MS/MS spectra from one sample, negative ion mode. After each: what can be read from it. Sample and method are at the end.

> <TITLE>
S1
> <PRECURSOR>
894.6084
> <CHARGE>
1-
78.9573 / 14; 85.9860 / 6; 140.0445 / 8; 152.9946 / 10 [C3H6O5P-]; 171.1018 / 17 [C9H15O3-]; 211.1330 / 25 [C12H19O3-]; 229.1442 / 14 [C12H21O4-]; 231.7880 / 7;
283.2644 / 100 [C18H35O2-]; 317.0258 / 9 [C8H14O11P-]; 319.2086 / 8; 329.2343 / 78 [C21H31NO2-•]; 343.2483 / 15 [C19H35O5-]; 343.6802 / 8; 820.5691 / 48 [C43H83NO11P- (C3H6O2 lost)]; 850.6239 / 8
ID: Probably PC 36:1;O3, C44H86NO11P, as [M+CH3COO]-. Observed at 2.8 min. CE 32.5.

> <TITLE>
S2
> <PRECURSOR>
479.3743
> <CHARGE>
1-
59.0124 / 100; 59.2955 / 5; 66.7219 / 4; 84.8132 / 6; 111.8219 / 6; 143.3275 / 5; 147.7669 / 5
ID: Ion formula probably C29H51O5-. A better scan would help confirm this. Observed at 2.8 min. CE 32.5.

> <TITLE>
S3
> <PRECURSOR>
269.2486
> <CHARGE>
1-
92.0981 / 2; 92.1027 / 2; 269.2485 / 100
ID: Ion formula probably C17H33O2-. A better scan would help confirm this. Observed at 2.8 min. CE 32.5.

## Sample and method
Organism: Homo sapiens
MS platform: Thermo Q Exactive Orbitrap
Preparation in this study: 10 million reticulocytes extracted in cold MeOH:MeCN:H2O (5:3:2); UHPLC-MS on Thermo Q Exactive, positive and negative polarity, metabolomics and lipidomics; LipidSearch for lipids.
Material: cultured CD34+-derived reticulocytes
Extract: MeOH:MeCN:H2O (5:3:2)
Method: lipidomics, negative mode
Dataset: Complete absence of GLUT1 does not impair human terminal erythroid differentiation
